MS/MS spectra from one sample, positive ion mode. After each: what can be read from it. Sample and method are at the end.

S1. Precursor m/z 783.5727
large (> 20 %) | 337.2491 [C24H33O+], 355.2594 [C24H35O2+], 356.2629, 357.2747 [C24H37O2+], 358.2777, 373.2706 [C24H37O3+]
small (≤ 20 %) | 338.2513, 339.2637, 374.2727, 375.2833
Assignment: [M+H]+ of C48H78O8; a weak lead is CC(CCC(=O)O)C1CCC2C3C(O)CC4CC(OC(=O)CCC(C)C5CCC6C7C(O)CC8CC(O)CCC8(C)C7CC(O)C56C)CCC4(C)C3CCC12C or something close to it. Retention time: 382 s.
Structure candidates for C48H78O8 [M+H]+, most likely first: CC(CCC(=O)O)C1CCC2C3C(O)CC4CC(OC(=O)CCC(C)C5CCC6C7C(O)CC8CC(O)CCC8(C)C7CC(O)C56C)CCC4(C)C3CCC12C: 0.38; CC(CCC(=O)OC1CCC2(C)C(C1)CC(O)C1C2CC(O)C2(C)C(C(C)CCC(=O)O)CCC12)C1CCC2C3CCC4CC(O)CCC4(C)C3CC(O)C12C: 0.10; CC(CCC(=O)OC1CCC2(C)C(C1)CC(O)C1C2CC(O)C2(C)C(C(C)CCC(=O)O)CCC12)C1CCC2C3C(O)CC4CC(O)CCC4(C)C3CCC12C: 0.07; not listed: 0.45

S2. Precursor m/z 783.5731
large (> 20 %) | 355.2604 [C24H35O2+], 357.2760 [C24H37O2+], 358.2794, 373.2707 [C24H37O3+]
small (≤ 20 %) | 337.2503 [C24H33O+], 339.2661 [C24H35O+], 356.2636, 374.2741, 375.2853 [C24H39O3+], 391.2811 [C24H39O4+]
Assignment: [M+H]+ of C48H78O8; a weak lead is CC(CCC(=O)O)C1CCC2C3C(O)CC4CC(OC(=O)CCC(C)C5CCC6C7C(O)CC8CC(O)CCC8(C)C7CC(O)C56C)CCC4(C)C3CCC12C or something close to it. Retention time: 354 s.
Structure candidates for C48H78O8 [M+H]+, most likely first: CC(CCC(=O)O)C1CCC2C3C(O)CC4CC(OC(=O)CCC(C)C5CCC6C7C(O)CC8CC(O)CCC8(C)C7CC(O)C56C)CCC4(C)C3CCC12C: 0.38; CC(CCC(=O)OC1CCC2(C)C(C1)CC(O)C1C2CC(O)C2(C)C(C(C)CCC(=O)O)CCC12)C1CCC2C3CCC4CC(O)CCC4(C)C3CC(O)C12C: 0.10; CC(CCC(=O)OC1CCC2(C)C(C1)CC(O)C1C2CC(O)C2(C)C(C(C)CCC(=O)O)CCC12)C1CCC2C3C(O)CC4CC(O)CCC4(C)C3CCC12C: 0.07; not listed: 0.45

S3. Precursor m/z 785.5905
large (> 20 %) | 292.2035 [C18H28O3+•], 357.2768 [C24H37O2+], 358.2830, 412.2459
small (≤ 20 %) | 184.0683, 261.1778, 352.2282, 355.2628 [C24H35O2+], 373.2848 [C28H37+], 472.2650
Assignment: The ion is C48H81O8+. This scan alone may not settle the call. Retention time: 387 s.
Structure candidates for C24H40O4 [2M+H]+, most likely first: Deoxycholic acid, CC(CCC(=O)O)C1CCC2C3CCC4CC(O)CCC4(C)C3CC(O)C12C: 0.30; ChenoDeoxyCholic acid, CC(CCC(=O)O)C1CCC2C3C(O)CC4CC(O)CCC4(C)C3CCC12C: 0.12; Hyodeoxycholic acid, CC(CCC(=O)O)C1CCC2C3CC(O)C4CC(O)CCC4(C)C3CCC12C: 0.05; CC(CCC(=O)O)C1CCC2C3CCC4CC(O)CCC4(C)C3C(O)CC12C: 0.04; 1beta,3alpha-Dihydroxy-5beta-cholan-24-oic Acid, CC(CCC(=O)O)C1CCC2C3CCC4CC(O)CC(O)C4(C)C3CCC12C: 0.03; not listed: 0.46

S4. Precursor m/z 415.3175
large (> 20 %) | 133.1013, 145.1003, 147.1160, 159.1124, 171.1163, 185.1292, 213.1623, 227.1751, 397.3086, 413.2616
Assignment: The ion is C27H43O3+. Retention time: 383 s.

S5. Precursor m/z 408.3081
large (> 20 %) | 337.2493 [C24H33O+], 355.2596 [C24H35O2+], 356.2630
small (≤ 20 %) | 147.1162 [C11H15+], 159.1167 [C12H15+], 175.1466 [C13H19+], 213.1619 [C16H21+], 319.2382, 338.2543, 373.2704 [C24H37O3+]
Assignment: [M+NH4]+ of C24H38O4; a weak lead is 7alpha-hydroxy-3-oxo-5beta-cholan-24-oate, CC(CCC(=O)O)C1CCC2C3C(O)CC4CC(=O)CCC4(C)C3CCC12C or something close to it. Retention time: 381 s.
Structure candidates for C24H38O4 [M+NH4]+, most likely first: 7alpha-hydroxy-3-oxo-5beta-cholan-24-oate, CC(CCC(=O)O)C1CCC2C3C(O)CC4CC(=O)CCC4(C)C3CCC12C: 0.40; 12alpha-hydroxy-3-oxo-5beta-cholan-24-oate, CC(CCC(=O)O)C1CCC2C3CCC4CC(=O)CCC4(C)C3CC(O)C12C: 0.24; 3beta-Hydroxy-11-oxo-5beta-cholan-24-oic Acid, CC(CCC(=O)O)C1CCC2C3CCC4CC(O)CCC4(C)C3C(=O)CC12C: 0.06; CC(CCC(=O)O)C1CCC2C3CC(=O)C4CC(O)CCC4(C)C3CCC12C: 0.05; not listed: 0.25

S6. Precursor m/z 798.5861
large (> 20 %) | 373.2702 [C24H37O3+], 391.2804 [C24H39O4+], 392.2841
small (≤ 20 %) | 309.2545 [C23H33+], 355.2601 [C24H35O2+], 356.2645, 374.2735, 393.2861, 408.3071 [C24H42NO4+], 413.2628
Assignment: Ion formula probably C48H80NO8+. Another ion of the same compound would help confirm this. Retention time: 356 s.

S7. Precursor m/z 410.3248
large (> 20 %) | 135.1173, 147.1155 [C11H15+], 149.1325 [C11H17+], 161.1296, 175.1458, 215.1768, 221.1513 [C14H21O2+], 247.1677, 357.2764 [C24H37O2+], 358.2776
Assignment: [M+NH4]+ of C24H40O4; probably Deoxycholic acid, CC(CCC(=O)O)C1CCC2C3CCC4CC(O)CCC4(C)C3CC(O)C12C or a near isomer. Retention time: 376 s.
Structure candidates for C24H40O4 [M+NH4]+, most likely first: Deoxycholic acid, CC(CCC(=O)O)C1CCC2C3CCC4CC(O)CCC4(C)C3CC(O)C12C: 0.40; Hyodeoxycholic acid, CC(CCC(=O)O)C1CCC2C3CC(O)C4CC(O)CCC4(C)C3CCC12C: 0.08; ChenoDeoxyCholic acid, CC(CCC(=O)O)C1CCC2C3C(O)CC4CC(O)CCC4(C)C3CCC12C: 0.08; CC(CCC(=O)O)C1CCC2C3CCC4CC(O)CCC4(C)C3C(O)CC12C: 0.04; 11beta,12beta-Dihydroxy-5beta-cholan-24-oic Acid, CC(CCC(=O)O)C1CCC2C3CCC4CCCCC4(C)C3C(O)C(O)C12C: 0.04; not listed: 0.36

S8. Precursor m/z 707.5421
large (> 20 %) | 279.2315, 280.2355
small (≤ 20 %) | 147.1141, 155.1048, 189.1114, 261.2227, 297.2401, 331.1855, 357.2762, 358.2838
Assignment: Unknown. Retention time: 370 s.

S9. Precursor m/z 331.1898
large (> 20 %) | 149.0594 [C9H9O2+], 173.0610, 183.0789 [C13H11O+], 191.1069, 197.0945 [C14H13O+], 215.1055 [C14H15O2+], 225.1272 [C16H17O+], 229.1192, 267.1734 [C19H23O+]
small (≤ 20 %) | 285.1853
Assignment: Tentatively Carnosol, CC(C)c1cc2c(c(O)c1O)C13CCCC(C)(C)C1CC2OC3=O (C20H26O4, [M+H]+). Retention time: 388 s.
Structure candidates for C20H26O4 [M+H]+, most likely first: Carnosol, CC(C)c1cc2c(c(O)c1O)C13CCCC(C)(C)C1CC2OC3=O: 0.61; CC(C)c1cc2c(c(O)c1O)C1C3CCC(C)(C)C1CC2OC3=O: 0.05; CC(C)c1cc(O)c2c(c1O)C1CC3C(C)(C)CCCC23C(=O)O1: 0.04; CC(C)C1=CC(=O)C2=C(CCC3C(C)(C)CCCC23C(=O)O)C1=O: 0.03; not listed: 0.27

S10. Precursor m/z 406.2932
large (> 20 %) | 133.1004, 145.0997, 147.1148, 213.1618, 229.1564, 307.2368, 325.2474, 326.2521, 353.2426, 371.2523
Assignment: The ion is C24H40NO4+. This scan alone may not settle the call. Some main peaks are unassigned, so the spectrum may be mixed. Retention time: 364 s.

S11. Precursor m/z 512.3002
large (> 20 %) | 126.0219 [C2H8NO3S+], 151.0741 [C9H11O2+]
small (≤ 20 %) | 152.0795, 159.1112, 175.1133 [C9H19OS+], 177.0913, 189.1281, 191.1057 [C12H15O2+], 205.1231, 387.3007
Assignment: Likely formula C27H45NO6S ([M+H]+, ion C27H46NO6S+). Retention time: 384 s.
Structure candidates for C27H45NO6S [M+H]+, most likely first: Cc1c(O)cc2c(c1C)OC(C)(CCCC(C)CCCC(C)CCC(=O)NCCS(=O)(=O)O)CC2 (in silico): 0.17; not listed: 0.83

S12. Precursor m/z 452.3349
large (> 20 %) | 93.0708, 133.1004 [C10H13+], 147.1154 [C11H15+], 161.1314 [C12H17+], 163.1466 [C12H19+], 189.1618 [C14H21+], 201.1652, 247.1727, 357.2777 [C24H37O2+], 358.2785
Assignment: Likely formula C26H42O5 ([M+NH4]+, ion C26H46NO5+). Retention time: 374 s.
Structure candidates for C26H42O5 [M+NH4]+, most likely first: CC(=O)OC1CCC2(C)C(CCC3C2CC(O)C2(C)C(C(C)CCC(=O)O)CCC32)C1: 0.20; CC(=O)OC1CCC2(C)C(C1)CC(O)C1C2CCC2(C)C(C(C)CCC(=O)O)CCC12: 0.13; CC(=O)OC1CC2C(CCC3CC(O)CCC32C)C2CCC(C(C)CCC(=O)O)C12C: 0.10; CC(=O)OC1CC2CC(O)CCC2(C)C2CCC3(C)C(C(C)CCC(=O)O)CCC3C12: 0.07; CC(=O)OC1CCC2(C)C3CCC4(C)C(C(C)CCC(=O)O)CCC4C3CCC2(O)C1: 0.05; not listed: 0.45

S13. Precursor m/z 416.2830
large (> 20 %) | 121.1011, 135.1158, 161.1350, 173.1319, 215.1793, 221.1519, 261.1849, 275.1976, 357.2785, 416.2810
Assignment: By mass alone: 173.1319 C13H17+, 135.1158 C10H15+, 121.1011 C9H13+. Retention time: 375 s.

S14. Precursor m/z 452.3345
large (> 20 %) | 149.1319 [C11H17+], 215.1787 [C16H23+], 357.2774 [C24H37O2+], 358.2786
small (≤ 20 %) | 107.0856 [C8H11+], 175.1471 [C13H19+], 181.1211 [C11H17O2+], 189.1643, 247.1663, 261.1804
Assignment: [M+NH4]+ of C26H42O5; a weak lead is CC(=O)OC1CCC2(C)C(CCC3C2CC(O)C2(C)C(C(C)CCC(=O)O)CCC32)C1 or something close to it. Retention time: 375 s.
Structure candidates for C26H42O5 [M+NH4]+, most likely first: CC(=O)OC1CCC2(C)C(CCC3C2CC(O)C2(C)C(C(C)CCC(=O)O)CCC32)C1: 0.30; CC(=O)OC1CC2C(CCC3CC(O)CCC32C)C2CCC(C(C)CCC(=O)O)C12C: 0.13; CC(=O)OC1CCC2(C)C(C1)CC(O)C1C2CCC2(C)C(C(C)CCC(=O)O)CCC12: 0.10; CC(=O)OC1CC2CC(O)CCC2(C)C2CCC3(C)C(C(C)CCC(=O)O)CCC3C12: 0.05; CC(=O)OC1CCC2(C)C3CCC4(C)C(C(C)CCC(=O)O)CCC4C3CCC2(O)C1: 0.05; not listed: 0.37

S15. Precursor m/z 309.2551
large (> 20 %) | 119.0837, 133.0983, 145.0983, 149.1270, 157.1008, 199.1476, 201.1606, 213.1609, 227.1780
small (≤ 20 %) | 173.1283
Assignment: The ion is C23H33+. Possibly formed in the source. Some main peaks are unassigned, so the spectrum may be mixed. Retention time: 356 s.

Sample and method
Listed for the study as a whole: Homo sapiens, Bacteria
Mass spectrometer: Orbitrap Fusion
Preparation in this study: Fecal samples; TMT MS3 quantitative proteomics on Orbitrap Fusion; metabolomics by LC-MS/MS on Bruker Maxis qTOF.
Title: UC Severity Multiomics MSV000082094
